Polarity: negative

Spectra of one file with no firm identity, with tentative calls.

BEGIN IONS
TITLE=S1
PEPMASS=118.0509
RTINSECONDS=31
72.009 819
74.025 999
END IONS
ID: threonine, CC(O)C(N)C(=O)O; C4H9NO3, [M-H]-. No standard was run. Class: Carboxylic acids and derivatives.
Assigned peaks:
- 74.025 C2H4NO2- glycinate
- 72.009 C2H2NO2- loss of C2H6O
Chance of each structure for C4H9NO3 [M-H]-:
- 0.93 threonine, CC(O)C(N)C(=O)O
- 0.07 something else

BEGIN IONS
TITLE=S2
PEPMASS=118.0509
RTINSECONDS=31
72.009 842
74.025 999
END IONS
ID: threonine, CC(O)C(N)C(=O)O; C4H9NO3, [M-H]-. No standard was run. Class: Carboxylic acids and derivatives.
Assigned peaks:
- 74.025 C2H4NO2- glycinate
- 72.009 C2H2NO2- loss of C2H6O
Chance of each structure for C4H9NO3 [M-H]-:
- 0.93 threonine, CC(O)C(N)C(=O)O
- 0.07 something else

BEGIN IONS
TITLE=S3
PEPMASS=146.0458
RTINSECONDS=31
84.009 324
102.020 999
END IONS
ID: Ion C5H8NO4-, likely [M-H]- of C5H9NO4; structure open.
Assigned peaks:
- 102.020 C3H4NO3- loss of C2H4O
- 84.009 C3H2NO2- loss of C2H6O2
Chance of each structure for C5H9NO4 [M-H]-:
- 0.16 2-formamido-3-hydroxybutanoic acid, CC(O)C(NC=O)C(=O)O
- 0.84 something else

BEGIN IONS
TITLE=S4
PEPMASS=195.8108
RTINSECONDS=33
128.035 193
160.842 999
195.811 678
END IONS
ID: Reads as inorganic or metal-containing ion. A better scan would help confirm this.

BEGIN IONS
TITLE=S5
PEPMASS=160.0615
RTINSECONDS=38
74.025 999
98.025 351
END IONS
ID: Tentatively N-acetyl-threonine, CC(=O)NC(C(=O)O)C(C)O or a related isomer (C6H11NO4, [M-H]-). Class: Carboxylic acids and derivatives.
Assigned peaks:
- 98.025 C4H4NO2- loss of C2H6O2
- 74.025 C2H4NO2- loss of C4H6O2
Chance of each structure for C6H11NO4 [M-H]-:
- 0.33 N-acetyl-threonine, CC(=O)NC(C(=O)O)C(C)O
- 0.03 3-hydroxybutyroyl glycine, CC(O)CC(=O)NCC(=O)O
- 0.64 something else

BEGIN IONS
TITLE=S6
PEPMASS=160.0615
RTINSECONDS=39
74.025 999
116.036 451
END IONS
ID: Tentatively N-acetyl-threonine, CC(=O)NC(C(=O)O)C(C)O or a related isomer (C6H11NO4, [M-H]-). Class: Carboxylic acids and derivatives.
Assigned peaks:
- 116.036 C4H6NO3- loss of C2H4O
- 74.025 C2H4NO2- loss of C4H6O2
Chance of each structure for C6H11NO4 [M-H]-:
- 0.44 N-acetyl-threonine, CC(=O)NC(C(=O)O)C(C)O
- 0.12 3-hydroxybutyroyl glycine, CC(O)CC(=O)NCC(=O)O
- 0.44 something else

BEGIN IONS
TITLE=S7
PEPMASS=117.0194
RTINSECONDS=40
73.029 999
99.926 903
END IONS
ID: Ion formula C4H5O4-; adduct and structure open. May be an in-source fragment.
Assigned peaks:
- 73.029 C3H5O2- loss of CO2

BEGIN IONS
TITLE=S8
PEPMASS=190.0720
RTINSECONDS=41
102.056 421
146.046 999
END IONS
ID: Ion formula C7H12NO5-; adduct and structure open.
Assigned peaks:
- 146.046 C5H8NO4- loss of C2H4O
- 102.056 C4H8NO2- loss of C3H4O3

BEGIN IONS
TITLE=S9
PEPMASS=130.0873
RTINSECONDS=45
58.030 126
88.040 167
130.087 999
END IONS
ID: Ion C6H12NO2-, likely [M-H]- of C6H13NO2; structure open.
Assigned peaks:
- 130.087 C6H12NO2- precursor
- 88.040 C3H6NO2- loss of C3H6
- 58.030 C2H4NO- loss of C4H8O

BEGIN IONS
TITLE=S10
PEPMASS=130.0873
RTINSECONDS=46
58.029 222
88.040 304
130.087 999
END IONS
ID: Ion C6H12NO2-, likely [M-H]- of C6H13NO2; structure open.
Assigned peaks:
- 130.087 C6H12NO2- precursor
- 88.040 C3H6NO2- loss of C3H6
- 58.029 C2H4NO- loss of C4H8O

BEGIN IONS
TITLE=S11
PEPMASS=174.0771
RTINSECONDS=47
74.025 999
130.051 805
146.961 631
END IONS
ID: Ion C7H12NO4-, likely [M-H]- of C7H13NO4; structure open. Class: Carboxylic acids and derivatives.
Assigned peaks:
- 130.051 C5H8NO3- loss of C2H4O
- 74.025 C2H4NO2-
Chance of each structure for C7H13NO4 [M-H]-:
- 0.15 3-hydroxy-2-(propanoylamino)butanoic acid, CCC(=O)NC(C(=O)O)C(C)O (in silico)
- 0.85 something else

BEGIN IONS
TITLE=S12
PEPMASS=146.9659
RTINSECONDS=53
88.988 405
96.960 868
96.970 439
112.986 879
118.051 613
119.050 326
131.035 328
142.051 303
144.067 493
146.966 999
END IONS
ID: Formula: undetermined. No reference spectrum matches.

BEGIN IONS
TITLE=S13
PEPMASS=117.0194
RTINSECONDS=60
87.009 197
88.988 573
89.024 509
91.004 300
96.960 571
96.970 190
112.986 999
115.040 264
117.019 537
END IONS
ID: Ion C4H5O4-, likely [M-H]- of C4H6O4; structure open.

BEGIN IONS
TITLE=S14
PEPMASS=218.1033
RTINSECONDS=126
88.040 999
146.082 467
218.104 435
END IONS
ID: pantothenic acid, CC(C)(CO)C(O)C(=O)NCCC(=O)O; C9H17NO5, [M-H]-. No standard was run.
Assigned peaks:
- 218.104 C9H16NO5- precursor
- 146.082 C6H12NO3- (*NC(=O)C(O)C(C)(C)CO)
- 88.040 C3H6NO2-
Chance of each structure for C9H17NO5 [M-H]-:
- 0.97 pantothenic acid, CC(C)(CO)C(O)C(=O)NCCC(=O)O
- 0.03 something else

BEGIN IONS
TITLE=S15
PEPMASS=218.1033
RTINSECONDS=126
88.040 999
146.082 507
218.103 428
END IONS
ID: pantothenic acid, CC(C)(CO)C(O)C(=O)NCCC(=O)O; C9H17NO5, [M-H]-. No standard was run. Class: Organooxygen compounds.
Assigned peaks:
- 218.103 C9H16NO5- precursor
- 146.082 C6H12NO3- (*NC(=O)C(O)C(C)(C)CO)
- 88.040 C3H6NO2-
Chance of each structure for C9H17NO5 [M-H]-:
- 0.97 pantothenic acid, CC(C)(CO)C(O)C(=O)NCCC(=O)O
- 0.03 something else

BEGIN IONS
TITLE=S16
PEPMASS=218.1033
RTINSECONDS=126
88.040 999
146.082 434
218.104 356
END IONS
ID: pantothenic acid, CC(C)(CO)C(O)C(=O)NCCC(=O)O; C9H17NO5, [M-H]-. No standard was run.
Assigned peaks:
- 218.104 C9H16NO5- precursor
- 146.082 C6H12NO3- (*NC(=O)C(O)C(C)(C)CO)
- 88.040 C3H6NO2-
Chance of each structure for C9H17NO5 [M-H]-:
- 0.97 pantothenic acid, CC(C)(CO)C(O)C(=O)NCCC(=O)O
- 0.03 something else

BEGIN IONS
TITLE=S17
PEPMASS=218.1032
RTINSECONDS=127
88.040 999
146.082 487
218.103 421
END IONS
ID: pantothenic acid, CC(C)(CO)C(O)C(=O)NCCC(=O)O; C9H17NO5, [M-H]-. No standard was run.
Assigned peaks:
- 218.103 C9H16NO5- precursor
- 146.082 C6H12NO3- (*NC(=O)C(O)C(C)(C)CO)
- 88.040 C3H6NO2-
Chance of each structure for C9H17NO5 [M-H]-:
- 0.97 pantothenic acid, CC(C)(CO)C(O)C(=O)NCCC(=O)O
- 0.03 something else

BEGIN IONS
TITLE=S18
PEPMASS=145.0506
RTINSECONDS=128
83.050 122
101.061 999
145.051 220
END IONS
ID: Ion formula C6H9O4-; adduct and structure open. Class: Fatty Acyls.
Assigned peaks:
- 145.051 C6H9O4- precursor
- 101.061 C5H9O2- loss of CO2
- 83.050 C5H7O- loss of CH2O3

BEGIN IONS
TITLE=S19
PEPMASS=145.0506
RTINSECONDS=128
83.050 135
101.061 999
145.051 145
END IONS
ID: Ion formula C6H9O4-; adduct and structure open. Class: Fatty Acyls.
Assigned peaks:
- 145.051 C6H9O4- precursor
- 101.061 C5H9O2- loss of CO2
- 83.050 C5H7O- loss of CH2O3

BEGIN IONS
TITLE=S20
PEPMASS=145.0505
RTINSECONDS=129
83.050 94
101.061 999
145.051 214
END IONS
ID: Ion formula C6H9O4-; adduct and structure open. Class: Fatty Acyls.
Assigned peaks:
- 145.051 C6H9O4- precursor
- 101.061 C5H9O2- loss of CO2
- 83.050 C5H7O- loss of CH2O3

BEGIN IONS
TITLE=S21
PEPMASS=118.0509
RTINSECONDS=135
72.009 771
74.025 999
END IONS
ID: threonine, CC(O)C(N)C(=O)O; C4H9NO3, [M-H]-. No standard was run. Class: Carboxylic acids and derivatives.
Assigned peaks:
- 74.025 C2H4NO2- glycinate
- 72.009 C2H2NO2- loss of C2H6O
Chance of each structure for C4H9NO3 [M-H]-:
- 0.93 threonine, CC(O)C(N)C(=O)O
- 0.07 something else

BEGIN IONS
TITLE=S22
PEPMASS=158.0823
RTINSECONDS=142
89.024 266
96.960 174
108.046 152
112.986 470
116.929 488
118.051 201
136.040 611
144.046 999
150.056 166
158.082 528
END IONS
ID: Tentative composition C7H12NO3-. Some main peaks are unassigned, so the spectrum may be mixed.

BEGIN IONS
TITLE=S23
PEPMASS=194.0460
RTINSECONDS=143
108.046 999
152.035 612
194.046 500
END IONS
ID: Ion C9H8NO4-, likely [M-H]- of C9H9NO4; structure open. Class: Benzene and substituted derivatives.
Assigned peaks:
- 194.046 C9H8NO4- precursor
- 152.035 C7H6NO3- loss of C2H2O
- 108.046 C6H6NO- loss of C3H2O3
Chance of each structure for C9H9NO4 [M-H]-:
- 0.10 4-acetamido-3-hydroxybenzoic acid, CC(=O)Nc1ccc(C(=O)O)cc1O
- 0.04 3-Acetamido-4-hydroxybenzoic acid, CC(=O)Nc1cc(C(=O)O)ccc1O
- 0.86 something else

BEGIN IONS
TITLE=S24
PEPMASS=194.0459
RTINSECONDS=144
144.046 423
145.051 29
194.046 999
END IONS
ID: Ion formula C9H8NO4-; adduct and structure open. A better scan would help confirm this.

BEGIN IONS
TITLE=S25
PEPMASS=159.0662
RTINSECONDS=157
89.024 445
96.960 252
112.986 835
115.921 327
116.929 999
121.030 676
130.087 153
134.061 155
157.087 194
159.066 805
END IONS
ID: Tentative composition C7H11O4-. Some main peaks are unassigned, so the spectrum may be mixed.

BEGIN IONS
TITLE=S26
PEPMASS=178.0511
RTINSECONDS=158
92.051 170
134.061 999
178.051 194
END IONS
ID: [M-H]- of C9H9NO3; best candidate, uncertain: 4-Acetamidobenzoic acid, CC(=O)Nc1ccc(C(=O)O)cc1. Class: Benzene and substituted derivatives.
Assigned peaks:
- 178.051 C9H8NO3- precursor
- 134.061 C8H8NO- loss of CO2
- 92.051 C6H6N- loss of C3H2O3
Chance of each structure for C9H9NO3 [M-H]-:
- 0.66 4-Acetamidobenzoic acid, CC(=O)Nc1ccc(C(=O)O)cc1
- 0.06 N-Acetylanthranilic acid, CC(=O)Nc1ccccc1C(=O)O
- 0.28 something else

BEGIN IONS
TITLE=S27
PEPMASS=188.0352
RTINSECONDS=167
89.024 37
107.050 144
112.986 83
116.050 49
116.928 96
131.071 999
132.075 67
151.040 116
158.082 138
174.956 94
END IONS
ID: Formula: undetermined. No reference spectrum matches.

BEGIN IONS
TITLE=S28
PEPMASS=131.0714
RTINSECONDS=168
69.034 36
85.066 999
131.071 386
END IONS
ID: Ion formula C6H11O3-; adduct and structure open.
Assigned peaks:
- 131.071 C6H11O3- precursor
- 85.066 C5H9O- loss of CH2O2

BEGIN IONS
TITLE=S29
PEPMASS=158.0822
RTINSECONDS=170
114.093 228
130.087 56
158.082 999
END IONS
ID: Ion C7H12NO3-, likely [M-H]- of C7H13NO3; structure open. Class: Carboxylic acids and derivatives.
Assigned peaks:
- 158.082 C7H12NO3- precursor
- 130.087 C6H12NO2- loss of CO
- 114.093 C6H12NO- loss of CO2
Chance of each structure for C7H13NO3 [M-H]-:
- 0.19 2-formamido-4-methylpentanoic acid, CC(C)CC(NC=O)C(=O)O
- 0.10 2-formamido-3-methylpentanoic acid, CCC(C)C(NC=O)C(=O)O
- 0.09 3-amino-5-methyl-2-oxohexanoic acid, CC(C)CC(N)C(=O)C(=O)O
- 0.05 2-[formyl(methyl)amino]pentanoic acid, CCCC(C(=O)O)N(C)C=O
- 0.57 something else

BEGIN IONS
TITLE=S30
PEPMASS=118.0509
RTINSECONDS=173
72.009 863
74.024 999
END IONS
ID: threonine, CC(O)C(N)C(=O)O; C4H9NO3, [M-H]-. No standard was run. Class: Carboxylic acids and derivatives.
Assigned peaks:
- 74.024 C2H4NO2- glycinate
- 72.009 C2H2NO2- loss of C2H6O
Chance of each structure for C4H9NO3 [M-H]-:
- 0.93 threonine, CC(O)C(N)C(=O)O
- 0.07 something else
